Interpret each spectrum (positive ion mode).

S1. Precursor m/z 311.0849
strong (>30%): 108.0503 156.0168 156.0823 [C11H10N+]
medium (5-30%): 92.0559 154.0666 155.0742 157.0848 173.0632 [C8H13O2S+] 218.0280 [C11H8NO2S+ (CH7N3O2 lost)] 245.1080 311.0849 [C12H15N4O4S+ precursor]
weak (<5%): 230.0842
Best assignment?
Likely Sulfadimethoxine, COc1cc(NS(=O)(=O)c2ccc(N)cc2)nc(OC)n1 or a close isomer (C12H14N4O4S, [M+H]+). Estimated probability 0.74. It comes off at 249 s.
Chance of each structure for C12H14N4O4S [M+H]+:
  0.36 Sulfadimethoxine, COc1cc(NS(=O)(=O)c2ccc(N)cc2)nc(OC)n1
  0.11 Sulfadoxine, COc1ncnc(NS(=O)(=O)c2ccc(N)cc2)c1OC
  0.04 sulphamoprine, COc1cc(OC)nc(NS(=O)(=O)c2ccc(N)cc2)n1
  0.49 none of these

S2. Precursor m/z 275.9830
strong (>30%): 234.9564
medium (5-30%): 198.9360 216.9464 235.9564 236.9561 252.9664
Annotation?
Reads as inorganic or metal-containing ion. Estimated probability 0.80. It comes off at 224 s.

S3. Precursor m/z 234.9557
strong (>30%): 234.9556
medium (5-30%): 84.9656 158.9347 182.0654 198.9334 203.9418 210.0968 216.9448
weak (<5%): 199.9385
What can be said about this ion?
Reads as inorganic or metal-containing ion. This scan alone may not settle the call. Estimated probability 0.74. It comes off at 162 s.

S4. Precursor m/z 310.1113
strong (>30%): 210.0599 [C10H12NO2S+] 238.0905 [C12H16NO2S+ (C3H4O2 lost)] 282.0802 [C13H16NO4S+ (C2H4 lost)] 310.1115 [C15H20NO4S+ precursor]
medium (5-30%): 182.0657 [C9H12NOS+] 210.0961 [C11H16NOS+] 239.0941 283.0838
weak (<5%): 211.0628
Best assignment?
Best ion formula, uncertain: C15H20NO4S+. Estimated probability 0.63. It comes off at 197 s.

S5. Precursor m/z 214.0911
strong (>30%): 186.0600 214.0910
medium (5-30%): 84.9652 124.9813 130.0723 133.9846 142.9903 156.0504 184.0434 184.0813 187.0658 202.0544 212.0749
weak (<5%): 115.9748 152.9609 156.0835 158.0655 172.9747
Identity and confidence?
Formula candidates: C10H16NO2S+ (39% of fragment height). Mass differences fit C2H4 to 186.0600. It comes off at 155 s.

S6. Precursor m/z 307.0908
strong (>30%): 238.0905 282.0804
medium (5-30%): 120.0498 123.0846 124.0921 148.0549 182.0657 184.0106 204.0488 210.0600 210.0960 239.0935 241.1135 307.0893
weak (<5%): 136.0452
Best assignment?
Reads as metal adduct ion. Estimated probability 0.63. It comes off at 191 s.

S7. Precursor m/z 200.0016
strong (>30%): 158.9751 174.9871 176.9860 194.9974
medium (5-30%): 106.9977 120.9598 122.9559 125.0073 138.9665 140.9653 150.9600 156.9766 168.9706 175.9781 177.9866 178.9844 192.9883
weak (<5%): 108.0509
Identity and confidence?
Reads as inorganic or metal-containing ion. Estimated probability 0.80. It comes off at 216 s.

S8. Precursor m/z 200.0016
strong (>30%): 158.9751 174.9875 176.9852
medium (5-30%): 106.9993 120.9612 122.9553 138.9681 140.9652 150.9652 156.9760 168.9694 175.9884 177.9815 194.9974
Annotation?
Reads as inorganic or metal-containing ion. Estimated probability 0.80. It comes off at 235 s.

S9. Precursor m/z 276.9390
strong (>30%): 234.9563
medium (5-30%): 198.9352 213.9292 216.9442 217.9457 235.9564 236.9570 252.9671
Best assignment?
Reads as inorganic or metal-containing ion. Estimated probability 0.80. It comes off at 156 s.

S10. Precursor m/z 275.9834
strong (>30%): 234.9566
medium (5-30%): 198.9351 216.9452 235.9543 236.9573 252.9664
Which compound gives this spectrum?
Reads as inorganic or metal-containing ion. Estimated probability 0.80. It comes off at 144 s.

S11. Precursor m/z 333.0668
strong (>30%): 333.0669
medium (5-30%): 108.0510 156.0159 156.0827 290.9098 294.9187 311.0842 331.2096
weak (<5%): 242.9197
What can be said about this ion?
Best ion formula, uncertain: C12H14N4NaO4S+. This scan alone may not settle the call. It comes off at 249 s.

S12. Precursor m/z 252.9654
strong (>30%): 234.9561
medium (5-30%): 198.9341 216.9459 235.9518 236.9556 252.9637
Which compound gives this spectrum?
Reads as inorganic or metal-containing ion. Estimated probability 0.80. It comes off at 164 s.

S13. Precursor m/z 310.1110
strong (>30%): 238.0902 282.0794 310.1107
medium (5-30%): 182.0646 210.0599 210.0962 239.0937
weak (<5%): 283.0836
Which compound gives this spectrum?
Formula candidates: C15H20NO4S+ (84% of fragment height). Mass differences fit C2H4 to 282.0794. It comes off at 194 s.

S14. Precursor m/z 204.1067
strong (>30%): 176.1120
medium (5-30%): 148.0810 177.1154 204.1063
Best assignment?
Formula candidates: C9H18NO2S+ (77% of fragment height). The first would be C9H17NO2S as [M+H]+. Assuming C9H18NO2S+: main product ions: 176.1120 C8H18NOS+, 148.0810 C6H14NOS+. Mass differences fit CO to 176.1120. It comes off at 153 s.

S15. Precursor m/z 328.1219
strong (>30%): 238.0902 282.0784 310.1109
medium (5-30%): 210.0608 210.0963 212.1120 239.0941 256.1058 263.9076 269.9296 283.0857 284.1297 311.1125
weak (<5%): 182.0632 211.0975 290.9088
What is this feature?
Formula candidates: C13H23NNaO5S+ (80% of fragment height). Mass differences fit H2O to 310.1109, C2H6O to 282.0784. It comes off at 190 s.

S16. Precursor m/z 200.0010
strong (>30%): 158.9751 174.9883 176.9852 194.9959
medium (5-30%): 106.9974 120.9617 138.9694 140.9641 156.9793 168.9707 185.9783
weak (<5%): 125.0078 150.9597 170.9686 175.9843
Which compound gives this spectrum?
Reads as inorganic or metal-containing ion. Estimated probability 0.80. It comes off at 218 s.

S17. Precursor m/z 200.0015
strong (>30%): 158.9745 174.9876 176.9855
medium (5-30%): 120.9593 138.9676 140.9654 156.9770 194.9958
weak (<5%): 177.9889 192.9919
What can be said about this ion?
Reads as inorganic or metal-containing ion. Estimated probability 0.80. It comes off at 171 s.

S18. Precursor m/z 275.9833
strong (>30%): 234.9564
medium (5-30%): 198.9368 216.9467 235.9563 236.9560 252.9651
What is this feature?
Reads as inorganic or metal-containing ion. Estimated probability 0.80. It comes off at 243 s.

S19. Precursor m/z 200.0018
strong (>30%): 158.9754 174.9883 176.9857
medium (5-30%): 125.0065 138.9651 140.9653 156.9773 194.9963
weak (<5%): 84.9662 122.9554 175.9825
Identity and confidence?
Reads as inorganic or metal-containing ion. Estimated probability 0.80. It comes off at 249 s.

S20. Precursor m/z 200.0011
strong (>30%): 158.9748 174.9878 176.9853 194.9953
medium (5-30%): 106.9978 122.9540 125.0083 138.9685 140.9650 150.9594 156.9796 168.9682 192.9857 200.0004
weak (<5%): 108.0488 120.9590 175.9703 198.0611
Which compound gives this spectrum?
Reads as inorganic or metal-containing ion. Estimated probability 0.80. It comes off at 202 s.

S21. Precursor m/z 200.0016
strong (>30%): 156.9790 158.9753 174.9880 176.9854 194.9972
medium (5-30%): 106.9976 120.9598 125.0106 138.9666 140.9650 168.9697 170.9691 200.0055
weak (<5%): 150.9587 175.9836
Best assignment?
Reads as inorganic or metal-containing ion. Estimated probability 0.80. It comes off at 141 s.

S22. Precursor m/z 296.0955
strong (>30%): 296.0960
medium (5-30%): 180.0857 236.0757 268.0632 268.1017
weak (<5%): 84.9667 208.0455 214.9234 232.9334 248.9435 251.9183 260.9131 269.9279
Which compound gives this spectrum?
Formula candidates: C14H18NO4S+ (55% of fragment height). Mass differences fit CO to 268.1017, C2H4 to 268.0632, C2H4O2 to 236.0757. It comes off at 175 s.

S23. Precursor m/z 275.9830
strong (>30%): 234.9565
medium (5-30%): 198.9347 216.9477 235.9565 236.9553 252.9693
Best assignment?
Reads as inorganic or metal-containing ion. Estimated probability 0.80. It comes off at 221 s.

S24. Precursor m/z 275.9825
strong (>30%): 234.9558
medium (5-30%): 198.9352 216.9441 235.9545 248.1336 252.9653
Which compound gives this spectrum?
Reads as inorganic or metal-containing ion. Estimated probability 0.80. It comes off at 188 s.

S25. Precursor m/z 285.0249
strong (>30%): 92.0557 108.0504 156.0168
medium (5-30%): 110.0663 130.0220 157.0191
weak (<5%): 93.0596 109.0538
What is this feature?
Best ion formula, uncertain: C10H10ClN4O2S+. This scan alone may not settle the call. Much of the strong signal is not assigned to this ion. It comes off at 208 s.

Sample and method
Mass spectrometer: impact
Sample: method: LC-MS C18 positive ESI, maXis Impact; run type: pooled QC
Keywords: Chagas, fecal, Trypanosoma cruzi
Repository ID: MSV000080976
